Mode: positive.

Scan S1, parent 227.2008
135.117=100%
149.132=94% (C11H17+ (loss of C3H10O2))
153.127=74% (C10H17O+ (loss of C4H10O))
93.070=64% (C7H9+)
111.080=54% (C7H11O+)
195.138=48%
107.085=42% (C8H11+)
79.054=38% (C6H7+)
177.127=32%
109.101=30% (C8H13+)
97.065=30% (C6H9O+)
95.085=27% (C7H11+)
186.185=27%
151.112=25%
121.101=22%
81.070=20% (C6H9+)
133.101=17%
151.148=15% (C11H19+ (loss of C3H8O2))
Annotation: C14H27O2+; most likely C14H26O2 as [M+H]+. No structure assigned. Estimated probability 0.94. Elutes at 582 s.

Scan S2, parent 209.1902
93.070=100% (C7H9+)
135.117=72% (C10H15+ (loss of C4H10O))
149.133=65% (C11H17+ (loss of C3H8O))
79.054=60% (C6H7+)
107.086=58% (C8H11+)
121.101=22%
81.070=20% (C6H9+)
95.086=18% (C7H11+)
133.101=15%
177.127=12%
109.101=11% (C8H13+)
153.091=11%
91.054=9% (C7H7+)
139.075=9%
191.179=8% (C14H23+ (loss of H2O))
191.143=8%
209.189=8% (C14H25O+ (precursor))
135.081=7%
Annotation: C14H25O+; most likely C14H24O as [M+H]+. No structure assigned. Estimated probability 0.74. Elutes at 584 s.

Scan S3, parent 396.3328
133.086=100%
89.060=92% (C4H9O2+)
171.175=77% (C11H23O+)
229.217=71%
379.306=46% (C20H43O6+ (loss of NH3))
151.097=45% (C6H15O4+)
117.091=37% (C6H13O2+)
191.128=37% (C9H19O4+)
209.138=35% (C9H21O5+)
113.133=28% (C8H17+)
103.075=23% (C5H11O2+)
347.185=17%
97.101=13% (C7H13+)
109.065=13% (C7H9O+)
123.080=12%
95.086=12% (C7H11+)
93.070=11% (C7H9+)
135.080=11%
Annotation: Best ion formula, uncertain: C20H46NO6+. A better scan would help confirm this. Estimated probability 0.82. Elutes at 618 s.
Candidates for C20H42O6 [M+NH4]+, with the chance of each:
2-[2-[2-[2-(2-decoxyethoxy)ethoxy]ethoxy]ethoxy]ethanol, CCCCCCCCCCOCCOCCOCCOCCOCCO, p=14%
CCCCCCCCCCC(O)COCCOCCOCCOCCO, p=4%
something else, p=82%

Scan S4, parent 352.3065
89.060=100%
173.118=41% (C9H17O3+)
133.086=30%
335.280=29% (C18H39O5+ (loss of NH3))
195.123=28% (C8H19O5+)
185.154=27% (C11H21O2+)
320.137=26%
93.070=21% (C7H9+)
109.101=20% (C8H13+)
99.080=19% (C6H11O+)
95.085=19% (C7H11+)
85.101=18% (C6H13+)
81.070=17% (C6H9+)
133.101=17%
107.085=16% (C8H11+)
159.117=14% (C12H15+)
105.070=14% (C8H9+)
119.086=13% (C9H11+)
Annotation: C18H42NO5+; most likely C18H38O5 as [M+NH4]+. No structure assigned. Likely class: Organooxygen compounds. A better scan would help confirm this. Estimated probability 0.90. Elutes at 626 s.

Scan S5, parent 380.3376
89.060=100%
145.122=62% (C8H17O2+)
137.096=31% (C9H13O+)
201.149=24% (C11H21O3+)
133.086=13%
139.112=13% (C9H15O+)
363.311=12% (C20H43O5+ (loss of NH3))
109.101=12% (C8H13+)
339.158=11%
119.086=11% (C9H11+)
169.122=11% (C10H17O2+)
195.123=10% (C8H19O5+)
171.138=9% (C10H19O2+)
186.149=8% (C10H20NO2+)
95.086=8% (C7H11+)
187.133=8% (C10H19O3+)
142.939=6%
213.149=5%
Annotation: [M+NH4]+ of C20H42O5; probably 3,6,9,12-Tetraoxatetracosan-1-ol, CCCCCCCCCCCCOCCOCCOCCOCCO or a near isomer. Estimated probability 0.80. Elutes at 629 s.
Candidates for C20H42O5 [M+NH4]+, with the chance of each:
3,6,9,12-Tetraoxatetracosan-1-ol, CCCCCCCCCCCCOCCOCCOCCOCCO, p=39%
something else, p=61%

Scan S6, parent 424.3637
89.060=100%
239.149=76% (C10H23O6+)
133.086=73%
177.112=12%
85.101=9% (C6H13+)
407.337=9% (C22H47O6+ (loss of NH3))
151.097=6% (C6H15O4+)
195.123=5% (C8H19O5+)
135.080=2%
107.070=2%
Annotation: [M+NH4]+ of C22H46O6; probably Laureth-5, CCCCCCCCCCCCOCCOCCOCCOCCOCCO or a near isomer. Estimated probability 0.80. Elutes at 639 s.
Candidates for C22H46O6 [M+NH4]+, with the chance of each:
Laureth-5, CCCCCCCCCCCCOCCOCCOCCOCCOCCO, p=80%
something else, p=20%

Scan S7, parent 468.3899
89.060=100%
133.086=51%
451.363=19% (C24H51O7+ (loss of NH3))
85.101=18% (C6H13+)
283.175=17% (C12H27O7+)
177.113=15%
111.081=14% (C7H11O+)
93.070=12% (C7H9+)
125.096=11% (C8H13O+)
123.081=11%
133.101=11%
95.086=10% (C7H11+)
117.091=10% (C6H13O2+)
85.065=9% (C5H9O+)
121.101=9%
107.086=9% (C8H11+)
109.065=9% (C7H9O+)
151.112=9% (C10H15O+)
Annotation: C24H54NO7+; most likely C24H50O7 as [M+NH4]+. No structure assigned. A better scan would help confirm this. Estimated probability 0.92. Elutes at 645 s.
Candidates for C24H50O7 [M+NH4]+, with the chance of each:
CCCCCCCCCCOCC(C)OCC(C)OCCOCCOCCOCCO (in silico), p=13%
something else, p=87%

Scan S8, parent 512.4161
89.060=100% (C4H9O2+)
133.086=56%
85.101=22% (C6H13+)
177.112=18% (C8H17O4+)
495.389=15% (C26H55O8+ (loss of NH3))
327.202=10% (C14H31O8+)
93.070=8% (C7H9+)
117.091=8% (C6H13O2+)
111.081=7% (C7H11O+)
257.248=7% (C16H33O2+)
299.062=6%
95.086=6% (C7H11+)
151.112=6% (C10H15O+)
125.096=6% (C8H13O+)
119.086=5% (C9H11+)
109.065=5% (C7H9O+)
97.101=5% (C7H13+)
107.086=5% (C8H11+)
Annotation: [M+NH4]+ of C26H54O8; a weak lead is Dodecylheptaglycol, CCCCCCCCCCCCOCCOCCOCCOCCOCCOCCOCCO or something close to it. Estimated probability 0.66. Elutes at 647 s.
Candidates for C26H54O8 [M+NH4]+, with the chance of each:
Dodecylheptaglycol, CCCCCCCCCCCCOCCOCCOCCOCCOCCOCCOCCO, p=66%
something else, p=34%

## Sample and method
Source given for the study: environmental samples
MS platform: Q Exactive
Preparation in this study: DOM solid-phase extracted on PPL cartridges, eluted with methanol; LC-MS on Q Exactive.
Sample metadata: extract: PPL solid-phase extraction, methanol; material: seawater dissolved organic matter (PPL extract); setting: water depth 12 m
Study: DOM - Patagonia Fjord
Tags: DOM, non-targted metabolomics, Sea water, Patagonia
